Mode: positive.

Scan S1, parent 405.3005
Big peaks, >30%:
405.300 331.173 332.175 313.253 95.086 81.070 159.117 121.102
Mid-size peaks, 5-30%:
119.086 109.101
Assigned ions: 313.253 C22H33O+, 159.117 C12H15+, 121.102 C9H13+, 119.086 C9H11+, 95.086 C7H11+, 81.070 C6H9+. Ion formula C25H41O4+; adduct and structure open. Confidence 1.00. tR 7.4 min.

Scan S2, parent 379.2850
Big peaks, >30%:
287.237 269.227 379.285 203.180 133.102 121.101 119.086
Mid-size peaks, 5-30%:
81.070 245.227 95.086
Assigned ions: 287.237 C20H31O+, 269.227 C20H29+, 203.180 C15H23+. C23H39O4+; most likely C23H38O4 as [M+H]+. No structure assigned. Confidence 0.99. tR 7.3 min.

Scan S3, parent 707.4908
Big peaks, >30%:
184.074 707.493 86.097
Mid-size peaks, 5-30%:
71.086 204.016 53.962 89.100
By mass alone: 86.097 C5H12N+, 71.086 C5H11+. No confident formula. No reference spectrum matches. tR 7.3 min.

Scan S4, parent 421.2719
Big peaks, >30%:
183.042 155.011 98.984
Main product ions: 183.042 C5H12O5P+, 155.011 C3H8O5P+, 98.984 H4O4P+. Tentative composition C21H42O6P+. Confidence 0.58. tR 7.4 min.

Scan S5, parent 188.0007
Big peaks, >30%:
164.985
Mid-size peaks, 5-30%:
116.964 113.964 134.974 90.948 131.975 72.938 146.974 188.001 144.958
Likely inorganic or metal-containing ion. Confidence 0.80. tR 7.4 min.

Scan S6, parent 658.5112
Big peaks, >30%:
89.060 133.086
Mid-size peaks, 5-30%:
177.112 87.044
Fragments: 177.112 C8H17O4+, 133.086 C6H13O3+, 89.060 C4H9O2+, 87.044 C4H7O2+. C33H72NO11+; most likely C33H68O11 as [M+NH4]+. No structure assigned. Class: Organooxygen compounds. Confidence 0.78. tR 7.3 min.
Candidates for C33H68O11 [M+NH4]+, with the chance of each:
- C13-Alcohol-10-ethoxylate, CCCCCCCCCCCCCOCCOCCOCCOCCOCCOCCOCCOCCOCCOCCO, p=0.23
- CCCCCCCCCCCC(C)OCCOCCOCCOCCOCCOCCOCCOCCOCCOCCO, p=0.20
- CC(C)CCCCCCCCCCOCCOCCOCCOCCOCCOCCOCCOCCOCCOCCO, p=0.05
- not listed, p=0.52

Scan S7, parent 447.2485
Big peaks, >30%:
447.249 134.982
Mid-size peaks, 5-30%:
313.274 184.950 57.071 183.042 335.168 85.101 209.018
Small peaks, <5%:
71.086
[M+Na]+ of C20H41O7P; a weak lead is CCCCCCCCCCCCCCCC(=O)OCC(O)COP(=O)(O)OC or something close to it. Class: Glycerophospholipids. Confidence 0.55. tR 7.3 min.
Candidates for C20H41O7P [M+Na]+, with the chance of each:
- CCCCCCCCCCCCCCCC(=O)OCC(O)COP(=O)(O)OC, p=0.55
- CCCCCCCCCCCCCCCC(=O)OC(CO)COP(=O)(O)OC (in silico), p=0.05
- not listed, p=0.40

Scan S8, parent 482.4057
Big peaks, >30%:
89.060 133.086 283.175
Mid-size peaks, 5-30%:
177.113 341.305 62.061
C25H56NO7+; most likely C25H52O7 as [M+NH4]+. No structure assigned. Confidence 0.88. tR 7.4 min.
Candidates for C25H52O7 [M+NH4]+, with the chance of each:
- CCCCCCCCCCCCCOCCOCCOCCOCCOCCOCCO, p=0.27
- CCCCCCCCCCCC(C)OCCOCCOCCOCCOCCOCCO (in silico), p=0.08
- not listed, p=0.65

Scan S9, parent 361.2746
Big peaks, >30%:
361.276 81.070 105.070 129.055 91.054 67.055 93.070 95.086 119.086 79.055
Probably MG 20:4, C23H38O4, as [M+H-H2O]+. Confidence 0.70. tR 7.3 min.

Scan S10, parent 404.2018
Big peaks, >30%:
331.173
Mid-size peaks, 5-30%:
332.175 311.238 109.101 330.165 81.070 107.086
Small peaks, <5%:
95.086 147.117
By mass alone: 109.101 C8H13+, 107.086 C8H11+, 81.070 C6H9+. No confident formula. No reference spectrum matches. tR 7.4 min.

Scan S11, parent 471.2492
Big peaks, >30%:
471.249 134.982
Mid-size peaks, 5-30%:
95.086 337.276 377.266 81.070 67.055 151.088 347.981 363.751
[M+Na]+ of C22H41O7P; a weak lead is CCCCCC=CCC=CCCCCCCCC(=O)OCC(O)COP(=O)(O)OC or something close to it. Class: Glycerophospholipids. Confidence 0.52. tR 7.3 min.
Candidates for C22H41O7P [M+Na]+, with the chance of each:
- CCCCCC=CCC=CCCCCCCCC(=O)OCC(O)COP(=O)(O)OC, p=0.52
- CCCCCC=CCC=CCCCCCCCC(=O)OC(CO)COP(=O)(O)OC (in silico), p=0.06
- not listed, p=0.42

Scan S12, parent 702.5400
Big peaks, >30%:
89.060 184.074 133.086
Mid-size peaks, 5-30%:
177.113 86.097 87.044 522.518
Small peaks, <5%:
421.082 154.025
By mass alone: 133.086 C6H13O3+, 89.060 C4H9O2+, 87.044 C4H7O2+, 86.097 C5H12N+. No confident formula. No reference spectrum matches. tR 7.3 min.

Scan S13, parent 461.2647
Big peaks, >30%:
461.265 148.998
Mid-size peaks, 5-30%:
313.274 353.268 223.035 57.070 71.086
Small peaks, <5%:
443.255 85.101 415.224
Neutral losses: H2O to 443.255. Fragments: 353.268 C19H38NaO4+, 313.274 C19H37O3+, 223.035 C5H13NaO6P+, 148.998 C2H7NaO4P+. [M+Na]+ of C21H43O7P; a weak lead is CCCCCCCCCCCCCCCC(=O)OCC(O)COP(=O)(O)OCC or something close to it. Confidence 0.54. tR 7.4 min.
Candidates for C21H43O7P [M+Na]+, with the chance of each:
- CCCCCCCCCCCCCCCC(=O)OCC(O)COP(=O)(O)OCC, p=0.54
- CCCCCCCCCCCCCCCC(=O)OCC(O)COP(=O)(OC)OC, p=0.24
- not listed, p=0.22

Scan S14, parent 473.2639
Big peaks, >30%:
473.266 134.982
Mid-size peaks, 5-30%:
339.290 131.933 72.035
Fragments: 339.290 C21H39O3+, 134.982 CH5NaO4P+. Tentative composition C22H43NaO7P+. Confidence 0.87. tR 7.4 min.
Candidates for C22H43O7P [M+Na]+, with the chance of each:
- CCCCCCCCC=CCCCCCCCC(=O)OC(CO)COP(=O)(O)OC, p=0.40
- CCCCCCCCC=CCCCCCCCC(=O)OCC(O)COP(=O)(O)OC, p=0.20
- not listed, p=0.40

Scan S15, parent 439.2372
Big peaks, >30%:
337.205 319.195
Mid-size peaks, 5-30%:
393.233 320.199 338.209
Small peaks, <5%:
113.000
Neutral losses: CH2O2 to 393.233. Tentative formulas, best first: C21H35N4O4S+ 0.16. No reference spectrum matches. tR 7.3 min.

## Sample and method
Organism or sample type: Mus musculus
Acquired on: Q Exactive
This injection: method: reverse phase C18, positive ESI, Q Exactive; extract: methanol-water (1:1); material: jejunum
Dataset: ABX 3D Mouse Plates 1-16
Tags: 3DMouse
